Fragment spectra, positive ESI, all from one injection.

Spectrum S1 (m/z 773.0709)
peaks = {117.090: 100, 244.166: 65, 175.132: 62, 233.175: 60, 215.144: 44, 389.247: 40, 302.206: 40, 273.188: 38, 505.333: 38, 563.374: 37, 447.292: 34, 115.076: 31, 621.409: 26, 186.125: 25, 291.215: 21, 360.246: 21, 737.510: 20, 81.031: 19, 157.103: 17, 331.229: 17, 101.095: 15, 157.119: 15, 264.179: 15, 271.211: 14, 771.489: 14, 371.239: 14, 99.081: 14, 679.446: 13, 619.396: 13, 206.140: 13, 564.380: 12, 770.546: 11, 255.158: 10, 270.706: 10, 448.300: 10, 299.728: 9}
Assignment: Fragments with one fitting formula: 115.076 C6H11O2+, 99.081 C6H11O+. No confident formula. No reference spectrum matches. RT = 8.6 min

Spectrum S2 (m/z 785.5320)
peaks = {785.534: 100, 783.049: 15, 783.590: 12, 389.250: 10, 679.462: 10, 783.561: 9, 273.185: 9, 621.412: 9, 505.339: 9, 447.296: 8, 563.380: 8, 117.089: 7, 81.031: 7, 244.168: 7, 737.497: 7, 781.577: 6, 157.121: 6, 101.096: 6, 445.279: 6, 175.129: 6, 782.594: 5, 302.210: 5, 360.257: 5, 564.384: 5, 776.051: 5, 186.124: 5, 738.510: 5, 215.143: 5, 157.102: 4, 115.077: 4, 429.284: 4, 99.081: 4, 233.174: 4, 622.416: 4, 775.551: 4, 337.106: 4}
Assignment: Fragments with one fitting formula: 101.096 C6H13O+, 99.081 C6H11O+. No confident formula. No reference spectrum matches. RT = 8.7 min

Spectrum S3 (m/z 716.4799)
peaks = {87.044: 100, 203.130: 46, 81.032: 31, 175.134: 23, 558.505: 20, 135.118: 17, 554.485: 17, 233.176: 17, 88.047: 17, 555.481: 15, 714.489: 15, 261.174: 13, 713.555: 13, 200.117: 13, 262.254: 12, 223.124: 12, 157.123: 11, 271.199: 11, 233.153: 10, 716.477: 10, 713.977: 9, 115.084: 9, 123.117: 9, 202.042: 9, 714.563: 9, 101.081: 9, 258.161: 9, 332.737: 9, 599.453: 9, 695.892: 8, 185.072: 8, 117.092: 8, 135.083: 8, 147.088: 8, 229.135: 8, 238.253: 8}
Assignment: Fragments with one fitting formula: 157.123 C9H17O2+, 123.117 C9H15+, 101.081 C3H9N4+, 87.044 C4H7O2+. No confident formula. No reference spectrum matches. RT = 8.6 min

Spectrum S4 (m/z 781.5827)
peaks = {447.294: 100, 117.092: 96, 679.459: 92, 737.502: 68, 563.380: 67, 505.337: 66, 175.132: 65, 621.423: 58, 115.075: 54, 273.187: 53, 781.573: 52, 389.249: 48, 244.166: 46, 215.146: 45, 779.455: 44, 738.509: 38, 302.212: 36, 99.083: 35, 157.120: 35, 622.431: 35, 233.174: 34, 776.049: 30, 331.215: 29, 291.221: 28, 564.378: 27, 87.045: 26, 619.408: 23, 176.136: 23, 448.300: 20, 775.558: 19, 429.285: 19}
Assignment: Fragments with one fitting formula: 117.092 C6H13O2+, 87.045 C4H7O2+. No confident formula. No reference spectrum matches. RT = 8.6 min

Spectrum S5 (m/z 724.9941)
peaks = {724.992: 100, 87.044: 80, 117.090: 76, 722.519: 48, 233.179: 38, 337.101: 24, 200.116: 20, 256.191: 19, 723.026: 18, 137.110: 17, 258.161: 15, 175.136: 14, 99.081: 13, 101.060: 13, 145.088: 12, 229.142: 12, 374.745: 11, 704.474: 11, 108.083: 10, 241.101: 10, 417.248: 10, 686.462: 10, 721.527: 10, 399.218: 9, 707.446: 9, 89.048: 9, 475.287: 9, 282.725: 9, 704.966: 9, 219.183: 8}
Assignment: Fragments with one fitting formula: 101.060 C5H9O2+, 99.081 C6H11O+, 87.044 C4H7O2+. No confident formula. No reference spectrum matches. RT = 8.6 min

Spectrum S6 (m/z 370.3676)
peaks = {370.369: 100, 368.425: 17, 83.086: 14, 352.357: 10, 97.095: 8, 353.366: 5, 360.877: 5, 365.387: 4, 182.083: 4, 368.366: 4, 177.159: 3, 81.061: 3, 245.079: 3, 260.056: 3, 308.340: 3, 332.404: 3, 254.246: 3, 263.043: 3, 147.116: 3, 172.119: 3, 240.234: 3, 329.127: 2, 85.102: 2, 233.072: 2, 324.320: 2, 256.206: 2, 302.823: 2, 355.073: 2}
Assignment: Ion formula probably C23H48NO2+. RT = 8.7 min

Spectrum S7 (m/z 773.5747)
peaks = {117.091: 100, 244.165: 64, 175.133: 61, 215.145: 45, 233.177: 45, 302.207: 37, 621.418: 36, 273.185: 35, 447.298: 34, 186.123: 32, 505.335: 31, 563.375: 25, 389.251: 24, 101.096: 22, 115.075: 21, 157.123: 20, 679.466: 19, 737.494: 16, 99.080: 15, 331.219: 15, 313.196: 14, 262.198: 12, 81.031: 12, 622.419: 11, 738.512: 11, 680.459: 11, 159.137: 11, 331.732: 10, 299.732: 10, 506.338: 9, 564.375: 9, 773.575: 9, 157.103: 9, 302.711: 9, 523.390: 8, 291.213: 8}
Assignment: Fragments with one fitting formula: 157.123 C9H17O2+, 117.091 C6H13O2+. No confident formula. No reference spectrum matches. RT = 8.6 min

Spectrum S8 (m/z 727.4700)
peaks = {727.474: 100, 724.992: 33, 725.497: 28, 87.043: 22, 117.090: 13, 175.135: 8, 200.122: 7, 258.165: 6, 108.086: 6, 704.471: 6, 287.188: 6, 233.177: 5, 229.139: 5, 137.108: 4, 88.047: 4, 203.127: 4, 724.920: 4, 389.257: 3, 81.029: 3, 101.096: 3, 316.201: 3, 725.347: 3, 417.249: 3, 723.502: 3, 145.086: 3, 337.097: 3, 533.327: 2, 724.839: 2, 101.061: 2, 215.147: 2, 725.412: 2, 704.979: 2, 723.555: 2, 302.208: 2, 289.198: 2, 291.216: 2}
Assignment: Fragments with one fitting formula: 137.108 C8H13N2+, 101.096 C6H13O+, 87.043 C4H7O2+. No confident formula. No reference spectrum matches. RT = 8.6 min

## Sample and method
Source: Homo sapiens
Instrument: maXis
Material: feces
Study: Danone fermentation study
